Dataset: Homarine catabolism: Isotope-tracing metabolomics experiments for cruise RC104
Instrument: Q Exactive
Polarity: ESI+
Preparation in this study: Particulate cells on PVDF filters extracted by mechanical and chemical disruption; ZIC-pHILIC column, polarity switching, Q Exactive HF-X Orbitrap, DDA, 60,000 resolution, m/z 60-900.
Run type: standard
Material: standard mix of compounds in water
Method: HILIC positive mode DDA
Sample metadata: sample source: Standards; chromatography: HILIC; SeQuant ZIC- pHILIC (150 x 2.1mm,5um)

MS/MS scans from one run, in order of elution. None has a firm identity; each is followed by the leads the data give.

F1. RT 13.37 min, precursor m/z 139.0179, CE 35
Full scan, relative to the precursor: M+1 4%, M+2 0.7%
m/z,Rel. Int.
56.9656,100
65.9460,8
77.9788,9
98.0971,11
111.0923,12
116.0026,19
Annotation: Reads as calcium adduct ion (CaC4H7N2O+). Confidence 0.92.

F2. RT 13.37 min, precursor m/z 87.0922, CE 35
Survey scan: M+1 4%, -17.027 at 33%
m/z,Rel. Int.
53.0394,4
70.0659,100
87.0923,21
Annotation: Ion C4H11N2+, likely [M+H]+ of C4H10N2; structure open. Confidence 0.87.
Peak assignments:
m/z 70.0659 C4H8N+ loss of NH3
m/z 87.0923 C4H11N2+ (precursor)

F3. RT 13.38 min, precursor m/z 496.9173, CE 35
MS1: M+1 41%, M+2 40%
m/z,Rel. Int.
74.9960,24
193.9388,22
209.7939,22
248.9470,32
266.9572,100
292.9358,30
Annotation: Likely inorganic or metal-containing ion. Confidence 0.80.

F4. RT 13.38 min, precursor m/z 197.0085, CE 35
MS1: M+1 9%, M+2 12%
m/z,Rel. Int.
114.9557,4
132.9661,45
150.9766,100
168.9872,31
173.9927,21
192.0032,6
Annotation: Likely inorganic or metal-containing ion. Confidence 0.80.

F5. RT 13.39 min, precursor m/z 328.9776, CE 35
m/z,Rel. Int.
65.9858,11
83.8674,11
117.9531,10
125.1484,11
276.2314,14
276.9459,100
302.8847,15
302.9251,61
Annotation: Likely inorganic or metal-containing ion. Confidence 0.80.

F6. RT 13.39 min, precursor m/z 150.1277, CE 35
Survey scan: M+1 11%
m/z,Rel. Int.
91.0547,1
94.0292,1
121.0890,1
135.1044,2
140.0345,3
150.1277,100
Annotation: Tentative composition C10H16N+.

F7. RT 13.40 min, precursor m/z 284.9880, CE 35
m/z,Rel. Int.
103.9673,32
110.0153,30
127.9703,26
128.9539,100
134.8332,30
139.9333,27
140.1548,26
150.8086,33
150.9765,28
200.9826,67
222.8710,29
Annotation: Likely inorganic or metal-containing ion. Confidence 0.65.

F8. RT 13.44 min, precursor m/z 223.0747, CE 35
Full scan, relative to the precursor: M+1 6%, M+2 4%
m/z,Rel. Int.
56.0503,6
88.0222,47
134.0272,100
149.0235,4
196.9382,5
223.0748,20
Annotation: [M+H]+ of C7H14N2O4S, probably Cystathionine, NC(CCSCC(N)C(=O)O)C(=O)O. Class: Carboxylic acids and derivatives. Confidence 0.87.
Ranked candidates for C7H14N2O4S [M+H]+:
Cystathionine, NC(CCSCC(N)C(=O)O)C(=O)O, p=0.87
other, p=0.13
Peak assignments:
m/z 56.0503 C3H6N+ loss of C4H9NO4S
m/z 88.0222 C3H6NS+ loss of C4H9NO4
m/z 134.0272 C4H8NO2S+ loss of C3H7NO2
m/z 223.0748 C7H15N2O4S+ (precursor)

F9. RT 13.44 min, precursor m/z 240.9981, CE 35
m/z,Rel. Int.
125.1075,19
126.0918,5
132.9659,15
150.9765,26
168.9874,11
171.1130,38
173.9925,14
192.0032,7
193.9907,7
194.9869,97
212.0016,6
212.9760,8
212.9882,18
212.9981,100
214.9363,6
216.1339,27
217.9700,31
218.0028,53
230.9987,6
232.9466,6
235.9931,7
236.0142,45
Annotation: Not annotated. The spectrum may be mixed.

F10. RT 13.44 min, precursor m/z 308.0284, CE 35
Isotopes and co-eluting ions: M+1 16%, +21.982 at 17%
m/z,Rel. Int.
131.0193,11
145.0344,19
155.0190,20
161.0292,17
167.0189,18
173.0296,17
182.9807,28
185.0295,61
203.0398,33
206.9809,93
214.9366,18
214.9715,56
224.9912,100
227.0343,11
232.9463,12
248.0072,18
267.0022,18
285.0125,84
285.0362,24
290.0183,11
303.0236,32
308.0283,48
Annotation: Precursor loses H2O to 290.0183, C2H4O2 to 248.0072.

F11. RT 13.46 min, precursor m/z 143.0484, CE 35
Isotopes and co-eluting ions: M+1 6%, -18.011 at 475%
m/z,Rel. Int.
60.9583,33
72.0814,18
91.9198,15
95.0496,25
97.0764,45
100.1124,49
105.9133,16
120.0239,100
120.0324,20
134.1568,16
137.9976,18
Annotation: Low-mass fragments fit 95.0496 C6H7O+.

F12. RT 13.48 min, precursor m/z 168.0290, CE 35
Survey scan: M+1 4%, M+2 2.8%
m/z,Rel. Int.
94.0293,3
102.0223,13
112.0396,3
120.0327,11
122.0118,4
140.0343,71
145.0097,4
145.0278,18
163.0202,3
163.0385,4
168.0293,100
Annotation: Tentatively 2,6-Pyridinedicarboxylic acid, O=C(O)c1cccc(C(=O)O)n1 (C7H5NO4, [M+H]+). Confidence 0.52.
Ranked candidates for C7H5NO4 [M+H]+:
2,6-Pyridinedicarboxylic acid, O=C(O)c1cccc(C(=O)O)n1, p=0.52
6-formyl-4-oxo-1H-pyridine-2-carboxylic acid, O=Cc1cc(=O)cc(C(=O)O)[nH]1, p=0.04
4-formyl-6-oxo-1H-pyridine-2-carboxylic acid, O=Cc1cc(C(=O)O)[nH]c(=O)c1, p=0.03
other, p=0.41
Peak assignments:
m/z 94.0293 C5H4NO+ loss of C2H2O3
m/z 112.0396 C5H6NO2+ loss of C2O2
m/z 140.0343 C6H6NO3+ loss of CO
m/z 168.0293 C7H6NO4+ (precursor)

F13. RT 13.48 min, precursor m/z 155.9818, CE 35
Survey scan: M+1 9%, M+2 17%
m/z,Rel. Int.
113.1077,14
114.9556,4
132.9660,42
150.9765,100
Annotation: Likely inorganic or metal-containing ion. Confidence 0.80.

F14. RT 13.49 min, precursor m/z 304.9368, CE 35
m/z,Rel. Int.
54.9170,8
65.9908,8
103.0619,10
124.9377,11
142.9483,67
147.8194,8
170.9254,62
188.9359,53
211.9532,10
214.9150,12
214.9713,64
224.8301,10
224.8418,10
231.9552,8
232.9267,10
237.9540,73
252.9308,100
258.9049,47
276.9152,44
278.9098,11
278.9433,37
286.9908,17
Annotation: Likely inorganic or metal-containing ion. Confidence 0.80.

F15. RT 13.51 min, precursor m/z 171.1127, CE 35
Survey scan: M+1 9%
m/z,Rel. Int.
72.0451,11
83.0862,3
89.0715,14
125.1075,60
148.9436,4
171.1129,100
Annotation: Ion C8H15N2O2+, likely [M+H]+ of C8H14N2O2; structure open. Class: Carboxylic acids and derivatives. Confidence 0.84.
Peak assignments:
m/z 72.0451 C3H6NO+ loss of C5H9NO
m/z 83.0862 C6H11+ loss of C2H4N2O2
m/z 89.0715 C3H9N2O+ loss of C5H6O
m/z 125.1075 C7H13N2+ loss of CH2O2
m/z 171.1129 C8H15N2O2+ (precursor)

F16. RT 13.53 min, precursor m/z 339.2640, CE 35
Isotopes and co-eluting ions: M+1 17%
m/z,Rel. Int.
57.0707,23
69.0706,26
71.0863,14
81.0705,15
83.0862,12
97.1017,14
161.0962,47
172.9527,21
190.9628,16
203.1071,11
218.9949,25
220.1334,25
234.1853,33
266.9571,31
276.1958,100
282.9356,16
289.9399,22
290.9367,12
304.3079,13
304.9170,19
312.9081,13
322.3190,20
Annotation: Formula candidates: C19H35N2O3+, score 0.34. Low-mass fragments fit 161.0962 C11H13O+, 97.1017 C7H13+, 83.0862 C6H11+, 81.0705 C6H9+.

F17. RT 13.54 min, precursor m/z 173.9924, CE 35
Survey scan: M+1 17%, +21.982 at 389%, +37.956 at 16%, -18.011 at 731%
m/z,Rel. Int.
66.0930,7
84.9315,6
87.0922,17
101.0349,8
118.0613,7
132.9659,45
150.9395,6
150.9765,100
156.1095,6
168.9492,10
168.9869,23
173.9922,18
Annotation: Likely inorganic or metal-containing ion. Confidence 0.80.

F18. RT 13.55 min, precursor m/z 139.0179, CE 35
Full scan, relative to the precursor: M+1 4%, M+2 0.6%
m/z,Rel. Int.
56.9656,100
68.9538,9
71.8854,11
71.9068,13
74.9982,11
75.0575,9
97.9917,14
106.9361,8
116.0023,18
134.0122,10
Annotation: Reads as calcium adduct ion (CaC4H7N2O+). This scan alone may not settle the call. Confidence 0.91.

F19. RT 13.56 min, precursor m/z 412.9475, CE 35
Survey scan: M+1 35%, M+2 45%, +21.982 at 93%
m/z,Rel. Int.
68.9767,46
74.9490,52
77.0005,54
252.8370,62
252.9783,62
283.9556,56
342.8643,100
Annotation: Likely inorganic or metal-containing ion. Confidence 0.65.

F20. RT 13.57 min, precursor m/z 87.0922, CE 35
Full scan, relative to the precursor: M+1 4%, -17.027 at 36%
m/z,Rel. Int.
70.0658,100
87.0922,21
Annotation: Ion C4H11N2+, likely [M+H]+ of C4H10N2; structure open. Confidence 0.85.
Ranked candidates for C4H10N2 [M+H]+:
2-methylprop-1-ene-1,1-diamine, CC(C)=C(N)N, p=0.11
1-imino-2-methylpropan-2-amine, CC(C)(N)C=N, p=0.04
but-3-ene-1,1-diamine, C=CCC(N)N, p=0.04
2-(methylideneamino)propan-2-amine, C=NC(C)(C)N, p=0.04
pyrrolidin-3-amine, NC1CCNC1, p=0.03
other, p=0.74
Peak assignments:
m/z 70.0658 C4H8N+ loss of NH3
m/z 87.0922 C4H11N2+ (precursor)

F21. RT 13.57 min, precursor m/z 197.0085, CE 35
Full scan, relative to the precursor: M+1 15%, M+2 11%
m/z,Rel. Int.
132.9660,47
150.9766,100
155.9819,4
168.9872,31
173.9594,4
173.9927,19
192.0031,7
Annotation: Likely inorganic or metal-containing ion. Confidence 0.80.

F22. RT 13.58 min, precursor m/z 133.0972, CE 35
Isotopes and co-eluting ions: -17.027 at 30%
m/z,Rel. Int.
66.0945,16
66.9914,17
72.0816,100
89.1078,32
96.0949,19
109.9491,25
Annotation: Ion C5H13N2O2+, likely [M+H]+ of C5H12N2O2; structure open. Confidence 0.78.
Peak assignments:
m/z 72.0816 C4H10N+ loss of CH3NO2
m/z 89.1078 C4H13N2+ loss of CO2
